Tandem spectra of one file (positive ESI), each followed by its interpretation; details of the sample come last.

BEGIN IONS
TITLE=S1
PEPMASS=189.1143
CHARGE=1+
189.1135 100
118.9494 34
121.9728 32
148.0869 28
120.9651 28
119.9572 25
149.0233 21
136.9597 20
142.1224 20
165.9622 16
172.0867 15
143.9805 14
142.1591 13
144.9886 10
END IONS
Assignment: Best ion formula, uncertain: C10H13N4+. A better scan would help confirm this. Much of the strong signal is not assigned to this ion. RT = 7.6 min

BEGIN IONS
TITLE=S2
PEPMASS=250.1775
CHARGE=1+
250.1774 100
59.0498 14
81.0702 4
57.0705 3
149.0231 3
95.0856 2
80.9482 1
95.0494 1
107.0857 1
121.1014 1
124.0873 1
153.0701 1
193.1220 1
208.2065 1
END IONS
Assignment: Tentatively 13-aminotridec-8-enoic acid, NCCCCC=CCCCCCCC(=O)O or a related isomer (C13H25NO2, [M+Na]+). Likely class: Fatty Acyls. Another ion of the same compound would help confirm this. (p = 0.61). RT = 7.6 min.
Peak formulas, by exact mass: 250.1774 precursor; 121.1014 C9H13+ (C4H12NNaO2 lost); 107.0857 C8H11+ (C5H14NNaO2 lost); 95.0856 C7H11+ (C6H14NNaO2 lost); 95.0494 C6H7O+ (C7H18NNaO lost); 81.0702 C6H9+ (C7H16NNaO2 lost); 59.0498 C3H7O+ (C10H18NNaO lost); 57.0705 C4H9+ (C9H16NNaO2 lost)

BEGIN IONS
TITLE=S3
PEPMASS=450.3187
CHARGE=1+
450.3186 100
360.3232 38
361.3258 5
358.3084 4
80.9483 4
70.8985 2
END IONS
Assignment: Best ion formula, uncertain: C24H45NNaO5+. (p = 0.66). RT = 7.6 min.
Peak formulas, by exact mass: 450.3186 precursor; 360.3232 C22H43NNaO+ (C2H2O4 lost); 358.3084 C22H41NNaO+ (C2H4O4 lost)

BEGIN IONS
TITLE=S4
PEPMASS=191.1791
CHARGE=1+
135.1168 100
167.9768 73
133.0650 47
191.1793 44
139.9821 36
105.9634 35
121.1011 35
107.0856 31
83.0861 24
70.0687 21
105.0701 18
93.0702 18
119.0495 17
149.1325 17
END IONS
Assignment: The ion is C14H23+. RT = 7.7 min

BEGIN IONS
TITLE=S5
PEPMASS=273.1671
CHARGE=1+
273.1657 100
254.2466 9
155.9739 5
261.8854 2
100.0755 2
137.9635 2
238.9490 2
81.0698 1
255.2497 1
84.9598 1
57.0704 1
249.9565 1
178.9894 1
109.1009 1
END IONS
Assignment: Low-mass fragments fit 109.1009 C8H13+, 81.0698 C6H9+, 57.0704 C4H9+. RT = 7.7 min

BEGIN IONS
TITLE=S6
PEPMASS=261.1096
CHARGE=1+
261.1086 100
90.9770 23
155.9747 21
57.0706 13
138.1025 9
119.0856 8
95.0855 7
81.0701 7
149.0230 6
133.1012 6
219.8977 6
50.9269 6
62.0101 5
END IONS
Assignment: Best ion formula, uncertain: C13H18NaO4+. RT = 7.7 min

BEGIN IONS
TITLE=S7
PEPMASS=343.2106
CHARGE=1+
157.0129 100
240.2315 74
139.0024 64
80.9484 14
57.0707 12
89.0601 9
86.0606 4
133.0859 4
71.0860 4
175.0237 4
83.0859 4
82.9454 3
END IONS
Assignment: Tentatively tributyl (Z)-prop-1-ene-1,2,3-tricarboxylate, CCCCOC(=O)C=C(CC(=O)OCCCC)C(=O)OCCCC or a related isomer (C18H30O6, [M+H]+). Likely class: Carboxylic acids and derivatives. (p = 0.52). RT = 7.8 min.
Peak formulas, by exact mass: 157.0129 C6H5O5+ (C12H26O lost); 89.0601 C4H9O2+; 57.0707 C4H9+

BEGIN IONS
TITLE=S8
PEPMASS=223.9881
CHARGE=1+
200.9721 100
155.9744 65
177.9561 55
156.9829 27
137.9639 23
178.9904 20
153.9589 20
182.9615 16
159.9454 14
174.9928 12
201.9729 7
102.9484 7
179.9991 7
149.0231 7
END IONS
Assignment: Likely inorganic or metal-containing ion. (p = 0.80). RT = 7.8 min

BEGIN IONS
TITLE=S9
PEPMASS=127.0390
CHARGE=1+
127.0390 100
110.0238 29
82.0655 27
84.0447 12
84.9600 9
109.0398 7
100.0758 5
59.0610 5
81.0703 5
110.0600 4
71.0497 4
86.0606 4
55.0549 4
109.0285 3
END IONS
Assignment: The ion is C6H7O3+. A better scan would help confirm this. RT = 7.8 min

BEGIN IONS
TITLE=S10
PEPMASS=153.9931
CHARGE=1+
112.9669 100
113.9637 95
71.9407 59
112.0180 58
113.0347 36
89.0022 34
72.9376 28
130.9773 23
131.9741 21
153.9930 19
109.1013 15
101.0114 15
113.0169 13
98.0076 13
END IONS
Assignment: No annotation. RT = 7.8 min

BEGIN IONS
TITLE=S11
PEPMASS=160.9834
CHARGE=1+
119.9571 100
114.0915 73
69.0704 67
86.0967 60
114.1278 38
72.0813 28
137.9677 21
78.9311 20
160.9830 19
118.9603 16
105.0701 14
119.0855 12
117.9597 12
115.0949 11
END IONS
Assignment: No confident match or formula. RT = 7.9 min

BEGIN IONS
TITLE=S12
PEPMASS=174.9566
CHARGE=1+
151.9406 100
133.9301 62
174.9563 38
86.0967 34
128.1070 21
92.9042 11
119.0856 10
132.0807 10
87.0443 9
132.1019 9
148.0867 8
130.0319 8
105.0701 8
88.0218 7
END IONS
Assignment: No annotation. RT = 7.9 min

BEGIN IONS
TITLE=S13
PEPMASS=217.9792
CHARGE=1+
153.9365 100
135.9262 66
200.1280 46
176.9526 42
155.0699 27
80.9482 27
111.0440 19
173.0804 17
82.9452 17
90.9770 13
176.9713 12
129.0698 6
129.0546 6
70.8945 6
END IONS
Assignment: Likely inorganic or metal-containing ion. A better scan would help confirm this. (p = 0.78). RT = 7.9 min

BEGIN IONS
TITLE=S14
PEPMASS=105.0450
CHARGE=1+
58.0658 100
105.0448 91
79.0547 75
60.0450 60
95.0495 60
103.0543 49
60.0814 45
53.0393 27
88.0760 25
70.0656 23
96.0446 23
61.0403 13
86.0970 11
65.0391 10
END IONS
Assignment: No confident match or formula. RT = 8.0 min

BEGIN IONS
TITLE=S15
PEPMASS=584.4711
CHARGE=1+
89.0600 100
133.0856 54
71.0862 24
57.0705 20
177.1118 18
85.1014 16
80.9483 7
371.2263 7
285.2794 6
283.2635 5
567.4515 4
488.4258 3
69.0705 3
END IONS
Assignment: Tentatively CCCCCCCCCCCCCCOCCOCCOCCOCCOCCOCCOCCOCCO or a related isomer (C30H62O9, [M+NH4]+). (p = 0.59). RT = 8.0 min.
Candidates for C30H62O9 [M+NH4]+, with the chance of each: 0.59 CCCCCCCCCCCCCCOCCOCCOCCOCCOCCOCCOCCOCCO; 0.41 something else
Peak formulas, by exact mass: 285.2794 C18H37O2+; 283.2635 C18H35O2+; 177.1118 C8H17O4+; 133.0856 C6H13O3+; 89.0600 C4H9O2+; 85.1014 C6H13+; 71.0862 C5H11+; 57.0705 C4H9+

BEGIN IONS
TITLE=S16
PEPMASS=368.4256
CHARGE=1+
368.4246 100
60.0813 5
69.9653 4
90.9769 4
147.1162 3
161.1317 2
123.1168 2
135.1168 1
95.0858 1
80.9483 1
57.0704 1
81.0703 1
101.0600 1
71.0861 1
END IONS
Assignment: Best ion formula, uncertain: C25H54N+. A better scan would help confirm this. RT = 8.0 min

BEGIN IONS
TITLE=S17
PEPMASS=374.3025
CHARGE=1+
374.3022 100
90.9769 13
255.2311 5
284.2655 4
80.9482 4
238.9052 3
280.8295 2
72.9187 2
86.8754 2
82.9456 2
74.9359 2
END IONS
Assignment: The ion is C22H41NNaO2+. Another ion of the same compound would help confirm this. RT = 8.0 min

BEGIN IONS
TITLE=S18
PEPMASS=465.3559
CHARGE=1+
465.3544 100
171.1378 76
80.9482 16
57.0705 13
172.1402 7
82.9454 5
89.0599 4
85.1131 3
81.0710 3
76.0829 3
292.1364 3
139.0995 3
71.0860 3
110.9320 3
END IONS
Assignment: Low-mass fragments fit 89.0599 C4H9O2+, 57.0705 C4H9+. Tentative formulas, best first: C28H49O5+, score 0.40. RT = 8.1 min

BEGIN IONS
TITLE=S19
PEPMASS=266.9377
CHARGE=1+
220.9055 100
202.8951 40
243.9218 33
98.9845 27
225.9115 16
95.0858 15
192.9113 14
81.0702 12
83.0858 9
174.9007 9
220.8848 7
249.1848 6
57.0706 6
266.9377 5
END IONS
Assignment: Likely inorganic or metal-containing ion. A better scan would help confirm this. (p = 0.78). RT = 8.1 min

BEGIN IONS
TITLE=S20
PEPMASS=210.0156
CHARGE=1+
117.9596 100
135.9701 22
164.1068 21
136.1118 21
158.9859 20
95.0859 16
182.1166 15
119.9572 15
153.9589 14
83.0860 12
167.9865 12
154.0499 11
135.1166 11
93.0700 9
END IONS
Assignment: Unassigned. RT = 8.1 min

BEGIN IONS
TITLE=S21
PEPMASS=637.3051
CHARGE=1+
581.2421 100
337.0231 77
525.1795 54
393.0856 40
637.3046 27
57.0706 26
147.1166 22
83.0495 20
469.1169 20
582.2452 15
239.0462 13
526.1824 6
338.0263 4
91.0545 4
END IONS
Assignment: Tentatively CC(C)(C)c1ccc(OP2(=O)OCC3(CO2)COP(=O)(Oc2ccc(C(C)(C)C)cc2C(C)(C)C)OC3)c(C(C)(C)C)c1 (C33H50O8P2, [M+H]+). Likely class: Organic phosphoric acids and derivatives. (p = 0.65). RT = 8.2 min.
Candidates for C33H50O8P2 [M+H]+, with the chance of each: 0.65 CC(C)(C)c1ccc(OP2(=O)OCC3(CO2)COP(=O)(Oc2ccc(C(C)(C)C)cc2C(C)(C)C)OC3)c(C(C)(C)C)c1; 0.35 something else
Peak formulas, by exact mass: 637.3046 precursor; 581.2421 C29H43O8P2+ (C4H8 lost); 525.1795 C25H35O8P2+ (C8H16 lost); 469.1169 C21H27O8P2+ (C12H24 lost); 393.0856 C15H23O8P2+; 337.0231 C11H15O8P2+; 239.0462 C11H12O4P+; 147.1166 C11H15+; 83.0495 C5H7O+; 57.0706 C4H9+

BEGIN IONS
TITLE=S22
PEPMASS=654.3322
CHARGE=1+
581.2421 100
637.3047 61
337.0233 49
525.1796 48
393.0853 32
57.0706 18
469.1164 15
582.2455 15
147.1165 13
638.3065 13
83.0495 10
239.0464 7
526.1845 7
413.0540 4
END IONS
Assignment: Tentatively CC(C)(C)c1ccc(OP2(=O)OCC3(CO2)COP(=O)(Oc2ccc(C(C)(C)C)cc2C(C)(C)C)OC3)c(C(C)(C)C)c1 (C33H50O8P2, [M+NH4]+). (p = 0.65). RT = 8.2 min.
Candidates for C33H50O8P2 [M+NH4]+, with the chance of each: 0.65 CC(C)(C)c1ccc(OP2(=O)OCC3(CO2)COP(=O)(Oc2ccc(C(C)(C)C)cc2C(C)(C)C)OC3)c(C(C)(C)C)c1; 0.35 something else
Peak formulas, by exact mass: 637.3047 C33H51O8P2+ (NH3 lost); 581.2421 C29H43O8P2+ (C4H11N lost); 525.1796 C25H35O8P2+ (C8H19N lost); 469.1164 C21H27O8P2+ (C12H27N lost); 393.0853 C15H23O8P2+; 337.0233 C11H15O8P2+; 239.0464 C11H12O4P+; 147.1165 C11H15+; 83.0495 C5H7O+; 57.0706 C4H9+

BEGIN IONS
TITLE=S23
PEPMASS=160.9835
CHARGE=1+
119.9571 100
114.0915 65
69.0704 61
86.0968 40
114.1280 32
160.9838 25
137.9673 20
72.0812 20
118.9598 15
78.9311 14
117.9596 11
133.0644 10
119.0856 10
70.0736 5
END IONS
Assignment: Unknown. RT = 8.3 min

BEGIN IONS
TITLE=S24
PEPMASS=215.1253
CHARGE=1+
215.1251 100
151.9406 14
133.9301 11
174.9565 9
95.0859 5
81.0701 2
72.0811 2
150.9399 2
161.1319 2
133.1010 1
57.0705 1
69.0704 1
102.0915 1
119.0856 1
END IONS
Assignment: Best ion formula, uncertain: C9H20NaO4+. The call may need more than this one scan. RT = 8.3 min

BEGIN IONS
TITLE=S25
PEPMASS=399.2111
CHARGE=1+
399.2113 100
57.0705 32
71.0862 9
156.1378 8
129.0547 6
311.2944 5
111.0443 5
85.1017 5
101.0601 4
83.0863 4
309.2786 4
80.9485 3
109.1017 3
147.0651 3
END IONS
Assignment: Low-mass fragments fit 129.0547 C6H9O3+, 111.0443 C6H7O2+, 109.1017 C8H13+, 101.0601 C5H9O2+, 85.1017 C6H13+, 83.0863 C6H11+, 71.0862 C5H11+, 57.0705 C4H9+. RT = 8.3 min

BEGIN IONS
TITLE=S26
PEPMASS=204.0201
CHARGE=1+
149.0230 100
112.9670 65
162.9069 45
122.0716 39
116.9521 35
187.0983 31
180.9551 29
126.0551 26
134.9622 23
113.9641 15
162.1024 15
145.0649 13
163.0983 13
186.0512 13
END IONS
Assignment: Low-mass fragments fit 126.0551 C6H8NO2+. RT = 8.3 min

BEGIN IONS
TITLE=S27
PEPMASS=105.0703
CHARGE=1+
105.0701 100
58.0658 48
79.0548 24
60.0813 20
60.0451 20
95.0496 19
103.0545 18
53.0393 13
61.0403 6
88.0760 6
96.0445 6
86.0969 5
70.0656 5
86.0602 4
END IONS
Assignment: Low-mass fragments fit 103.0545 C8H7+, 79.0548 C6H7+, 53.0393 C4H5+. RT = 8.3 min

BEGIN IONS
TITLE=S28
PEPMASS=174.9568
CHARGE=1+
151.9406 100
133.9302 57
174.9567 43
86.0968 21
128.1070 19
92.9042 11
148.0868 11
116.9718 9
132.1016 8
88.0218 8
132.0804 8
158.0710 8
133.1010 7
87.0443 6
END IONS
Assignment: Not annotated. RT = 8.3 min

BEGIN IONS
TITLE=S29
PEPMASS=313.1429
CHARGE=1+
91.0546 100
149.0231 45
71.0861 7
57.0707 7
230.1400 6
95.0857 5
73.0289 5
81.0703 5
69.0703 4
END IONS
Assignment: Tentatively Benzyl butyl phthalate, CCCCOC(=O)c1ccccc1C(=O)OCc1ccccc1 or a related isomer (C19H20O4, [M+H]+). Likely class: Benzene and substituted derivatives. (p = 0.68). RT = 8.4 min.
Candidates for C19H20O4 [M+H]+, with the chance of each: 0.68 Benzyl butyl phthalate, CCCCOC(=O)c1ccccc1C(=O)OCc1ccccc1; 0.32 something else
Peak formulas, by exact mass: 149.0231 C8H5O3+ (C11H16O lost); 95.0857 C7H11+; 91.0546 C7H7+; 81.0703 C6H9+; 73.0289 C3H5O2+; 71.0861 C5H11+; 57.0707 C4H9+

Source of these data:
Mass spectrometer: Q Exactive
Method: C18 positive ESI Q Exactive Plus
Run type: standard
Study: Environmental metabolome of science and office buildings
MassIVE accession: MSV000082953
